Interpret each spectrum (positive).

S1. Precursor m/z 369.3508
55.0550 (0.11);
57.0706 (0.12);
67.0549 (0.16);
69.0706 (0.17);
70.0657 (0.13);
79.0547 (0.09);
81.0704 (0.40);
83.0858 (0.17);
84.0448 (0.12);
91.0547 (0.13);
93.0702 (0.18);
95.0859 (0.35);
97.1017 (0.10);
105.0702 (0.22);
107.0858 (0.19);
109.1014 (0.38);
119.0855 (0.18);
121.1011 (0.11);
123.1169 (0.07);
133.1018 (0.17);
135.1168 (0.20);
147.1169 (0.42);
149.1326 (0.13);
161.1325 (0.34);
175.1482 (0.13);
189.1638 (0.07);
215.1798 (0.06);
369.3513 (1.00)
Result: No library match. Formula: undetermined. Fragments with one fitting formula: 161.1325 C12H17+, 149.1326 C11H17+, 147.1169 C11H15+, 135.1168 C10H15+, 133.1018 C10H13+, 123.1169 C9H15+, 121.1011 C9H13+, 119.0855 C9H11+, 109.1014 C8H13+, 107.0858 C8H11+, 105.0702 C8H9+, 97.1017 C7H13+, 95.0859 C7H11+, 93.0702 C7H9+, 91.0547 C7H7+, 84.0448 C4H6NO+, 83.0858 C6H11+, 81.0704 C6H9+, 79.0547 C6H7+, 70.0657 C4H8N+, 69.0706 C5H9+, 67.0549 C5H7+, 57.0706 C4H9+, 55.0550 C4H7+. Possible markers: 91.0547 (benzyl or tropylium), 84.0448 (glutamate or glutamine fragment), 70.0657 (proline immonium). Elutes at 33 s.

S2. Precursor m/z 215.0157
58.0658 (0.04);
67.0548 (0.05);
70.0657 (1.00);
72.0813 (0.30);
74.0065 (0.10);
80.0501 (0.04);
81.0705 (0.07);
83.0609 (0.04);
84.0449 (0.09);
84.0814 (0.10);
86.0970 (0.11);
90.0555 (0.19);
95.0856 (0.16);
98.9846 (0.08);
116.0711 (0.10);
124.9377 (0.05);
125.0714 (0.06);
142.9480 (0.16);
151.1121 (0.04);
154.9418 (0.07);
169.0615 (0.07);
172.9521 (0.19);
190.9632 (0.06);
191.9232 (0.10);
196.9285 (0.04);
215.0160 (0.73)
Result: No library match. Formula: undetermined. Elutes at 28 s.

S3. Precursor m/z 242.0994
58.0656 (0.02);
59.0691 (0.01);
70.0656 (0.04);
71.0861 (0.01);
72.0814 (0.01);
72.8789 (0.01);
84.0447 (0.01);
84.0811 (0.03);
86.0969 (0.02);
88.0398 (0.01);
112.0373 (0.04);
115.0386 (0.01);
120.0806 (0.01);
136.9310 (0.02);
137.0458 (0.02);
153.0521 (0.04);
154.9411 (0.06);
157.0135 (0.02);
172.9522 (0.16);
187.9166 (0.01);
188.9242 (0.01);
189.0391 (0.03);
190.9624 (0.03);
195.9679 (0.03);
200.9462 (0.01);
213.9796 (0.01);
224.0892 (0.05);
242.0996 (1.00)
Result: Ion formula C9H17NNaO5+; adduct and structure open. Elutes at 36 s.

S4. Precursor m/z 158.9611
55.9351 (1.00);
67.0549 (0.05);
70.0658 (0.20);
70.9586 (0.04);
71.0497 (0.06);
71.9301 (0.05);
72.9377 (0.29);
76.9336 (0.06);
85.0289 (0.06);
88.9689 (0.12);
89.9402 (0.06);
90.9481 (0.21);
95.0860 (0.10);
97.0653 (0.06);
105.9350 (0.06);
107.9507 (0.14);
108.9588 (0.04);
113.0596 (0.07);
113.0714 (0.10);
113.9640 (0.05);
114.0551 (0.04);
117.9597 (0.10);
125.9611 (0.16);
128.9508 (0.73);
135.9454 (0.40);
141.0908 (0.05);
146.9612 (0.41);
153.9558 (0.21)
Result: Likely inorganic or metal-containing ion. Estimated probability 0.80. Elutes at 37 s.

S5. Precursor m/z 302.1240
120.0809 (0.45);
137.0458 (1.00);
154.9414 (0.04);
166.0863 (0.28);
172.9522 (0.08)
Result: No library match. Tentative formulas, best first: C14H24NO2S2+ (score 0.24, explains 75%). Fragments with one fitting formula: 120.0809 C8H10N+. Possible markers: 120.0809 (phenylalanine immonium). Elutes at 34 s.

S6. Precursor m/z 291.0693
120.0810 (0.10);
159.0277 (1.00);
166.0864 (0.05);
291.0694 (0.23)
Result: Likely Inosine, O=c1nc[nH]c2c1ncn2C1OC(CO)C(O)C1O (C10H12N4O5, [M+Na]+). Estimated probability 0.84. Elutes at 29 s.
Fragment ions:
- 120.0810 C8H10N+
- 159.0277 C5H4N4NaO+
- 166.0864 C9H12NO2+
- 291.0694 precursor
Ranked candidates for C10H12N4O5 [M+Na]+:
- 0.84 Inosine, O=c1nc[nH]c2c1ncn2C1OC(CO)C(O)C1O
- 0.16 not listed

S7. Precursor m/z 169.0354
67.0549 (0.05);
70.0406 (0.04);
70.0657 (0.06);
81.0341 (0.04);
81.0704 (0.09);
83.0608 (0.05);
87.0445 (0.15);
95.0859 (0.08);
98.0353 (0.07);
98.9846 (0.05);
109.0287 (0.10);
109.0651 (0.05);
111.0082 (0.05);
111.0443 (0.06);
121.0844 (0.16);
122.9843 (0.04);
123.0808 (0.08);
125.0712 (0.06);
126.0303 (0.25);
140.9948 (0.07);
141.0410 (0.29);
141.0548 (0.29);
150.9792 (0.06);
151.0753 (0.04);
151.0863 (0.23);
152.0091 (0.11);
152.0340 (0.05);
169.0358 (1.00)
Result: Ion formula C5H5N4O3+; adduct and structure open. Elutes at 35 s.

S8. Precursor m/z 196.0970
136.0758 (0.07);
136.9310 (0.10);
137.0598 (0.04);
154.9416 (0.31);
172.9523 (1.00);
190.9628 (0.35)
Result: Ion formula probably C10H14NO3+. A better scan would help confirm this. Much of the strong signal is not assigned to this ion. Elutes at 36 s.

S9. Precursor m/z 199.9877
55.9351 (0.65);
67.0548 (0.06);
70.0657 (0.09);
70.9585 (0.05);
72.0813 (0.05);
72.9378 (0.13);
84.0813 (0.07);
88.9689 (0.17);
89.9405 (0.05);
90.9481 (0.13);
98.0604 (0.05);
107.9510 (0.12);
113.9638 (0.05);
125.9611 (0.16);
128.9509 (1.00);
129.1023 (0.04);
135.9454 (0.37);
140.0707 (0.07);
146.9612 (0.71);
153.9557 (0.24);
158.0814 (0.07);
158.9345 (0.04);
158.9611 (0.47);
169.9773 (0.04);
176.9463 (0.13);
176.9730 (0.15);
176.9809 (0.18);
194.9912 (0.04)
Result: Likely inorganic or metal-containing ion. Estimated probability 0.80. Elutes at 41 s.

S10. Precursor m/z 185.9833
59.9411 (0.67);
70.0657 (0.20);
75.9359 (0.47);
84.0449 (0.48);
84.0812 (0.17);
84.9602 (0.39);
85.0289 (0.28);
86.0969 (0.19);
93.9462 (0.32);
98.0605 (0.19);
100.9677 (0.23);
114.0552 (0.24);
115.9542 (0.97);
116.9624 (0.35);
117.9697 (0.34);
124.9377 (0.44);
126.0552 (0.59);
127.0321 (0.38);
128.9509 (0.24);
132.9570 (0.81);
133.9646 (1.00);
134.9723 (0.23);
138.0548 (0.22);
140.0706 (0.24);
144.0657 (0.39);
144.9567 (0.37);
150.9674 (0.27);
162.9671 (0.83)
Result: Likely inorganic or metal-containing ion. Estimated probability 0.80. Elutes at 38 s.

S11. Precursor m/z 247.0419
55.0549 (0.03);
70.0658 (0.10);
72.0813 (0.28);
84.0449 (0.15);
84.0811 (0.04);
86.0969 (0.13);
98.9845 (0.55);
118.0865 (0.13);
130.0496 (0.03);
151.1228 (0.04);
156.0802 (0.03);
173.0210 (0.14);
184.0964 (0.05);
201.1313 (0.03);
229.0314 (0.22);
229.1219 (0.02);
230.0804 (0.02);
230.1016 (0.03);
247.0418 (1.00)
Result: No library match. Formula: undetermined. Elutes at 30 s.

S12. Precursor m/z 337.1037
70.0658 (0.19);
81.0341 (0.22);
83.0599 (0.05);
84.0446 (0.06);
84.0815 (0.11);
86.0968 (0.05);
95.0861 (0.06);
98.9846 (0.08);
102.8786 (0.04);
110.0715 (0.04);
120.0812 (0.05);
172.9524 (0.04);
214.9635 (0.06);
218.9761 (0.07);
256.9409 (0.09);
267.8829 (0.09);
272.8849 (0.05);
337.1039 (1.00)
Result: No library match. Formula: undetermined. Fragments with one fitting formula: 120.0812 C8H10N+, 110.0715 C5H8N3+, 95.0861 C7H11+, 86.0968 C5H12N+, 84.0815 C5H10N+, 84.0446 C4H6NO+, 83.0599 C4H7N2+, 81.0341 C5H5O+, 70.0658 C4H8N+. Possible markers: 120.0812 (phenylalanine immonium), 110.0715 (histidine immonium), 86.0968 (leucine or isoleucine immonium). Elutes at 40 s.

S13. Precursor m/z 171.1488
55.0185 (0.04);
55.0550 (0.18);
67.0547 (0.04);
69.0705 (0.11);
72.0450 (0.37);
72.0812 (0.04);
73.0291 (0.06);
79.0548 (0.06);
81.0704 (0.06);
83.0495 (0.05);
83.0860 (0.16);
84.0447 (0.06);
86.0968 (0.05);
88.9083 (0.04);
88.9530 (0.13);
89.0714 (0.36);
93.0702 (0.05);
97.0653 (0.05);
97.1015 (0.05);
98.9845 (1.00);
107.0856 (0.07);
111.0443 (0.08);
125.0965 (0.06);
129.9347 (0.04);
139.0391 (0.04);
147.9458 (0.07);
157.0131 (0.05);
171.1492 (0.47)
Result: Ion formula probably C9H19N2O+. Estimated probability 0.54. Elutes at 39 s.
Fragment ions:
- 55.0185 C3H3O+
- 55.0550 C4H7+
- 67.0547 C5H7+
- 69.0705 C5H9+
- 72.0450 C3H6NO+ (C6H13N lost)
- 72.0812 C4H10N+ (C5H9NO lost)
- 79.0548 C6H7+ (C3H12N2O lost)
- 81.0704 C6H9+ (C3H10N2O lost)
- 83.0495 C5H7O+ (C4H12N2 lost)
- 83.0860 C6H11+ (C3H8N2O lost)
- 84.0447 C4H6NO+ (C5H13N lost)
- 86.0968 C5H12N+ (C4H7NO lost)
- 89.0714 C3H9N2O+ (C6H10 lost)
- 93.0702 C7H9+ (C2H10N2O lost)
- 97.0653 C6H9O+ (C3H10N2 lost)
- 97.1015 C7H13+ (C2H6N2O lost)
- 107.0856 C8H11+ (CH8N2O lost)
- 125.0965 C8H13O+ (CH6N2 lost)
- 171.1492 precursor

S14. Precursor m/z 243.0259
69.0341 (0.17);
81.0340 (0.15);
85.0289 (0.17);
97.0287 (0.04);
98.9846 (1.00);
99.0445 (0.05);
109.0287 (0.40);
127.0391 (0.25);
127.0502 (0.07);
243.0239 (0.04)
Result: Tentatively Glucose 6-phosphate, O=P(O)(O)OCC1OC(O)C(O)C(O)C1O or a related isomer (C6H13O9P, [M+H-H2O]+). Estimated probability 0.50. Elutes at 35 s.
Fragment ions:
- 69.0341 C4H5O+
- 81.0340 C5H5O+
- 85.0289 C4H5O2+
- 97.0287 C5H5O2+
- 98.9846 H4O4P+
- 99.0445 C5H7O2+
- 109.0287 C6H5O2+
- 127.0391 C6H7O3+
Ranked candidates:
- 0.13 Glucose 6-phosphate, O=P(O)(O)OCC1OC(O)C(O)C(O)C1O as [M+H-H2O]+
- 0.05 O=P1(O)OCC2OC(O)C(O)C(O)C2O1 as [M+H]+
- 0.82 not listed

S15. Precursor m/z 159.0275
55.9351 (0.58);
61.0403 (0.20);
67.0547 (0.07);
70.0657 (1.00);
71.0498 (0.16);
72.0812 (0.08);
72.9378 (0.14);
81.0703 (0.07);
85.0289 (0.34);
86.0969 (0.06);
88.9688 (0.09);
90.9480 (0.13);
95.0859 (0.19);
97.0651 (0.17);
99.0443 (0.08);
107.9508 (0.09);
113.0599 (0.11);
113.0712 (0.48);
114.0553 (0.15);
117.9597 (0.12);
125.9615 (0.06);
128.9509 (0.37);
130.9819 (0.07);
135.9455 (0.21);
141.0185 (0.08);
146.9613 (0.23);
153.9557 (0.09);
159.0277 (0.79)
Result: Likely inorganic or metal-containing ion. A better scan would help confirm this. Estimated probability 0.78. Elutes at 31 s.

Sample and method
Sample origin: Golden Syrian hamster
Mass spectrometer: Q Exactive Plus
Preparation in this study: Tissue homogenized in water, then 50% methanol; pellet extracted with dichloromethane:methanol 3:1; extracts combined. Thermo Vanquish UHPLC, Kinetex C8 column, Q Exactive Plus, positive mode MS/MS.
Sample metadata: method: C8 column, positive mode, Q Exactive Plus; material: spleen; health: infected with Leishmania donovani; treatment: antibiotics
Project: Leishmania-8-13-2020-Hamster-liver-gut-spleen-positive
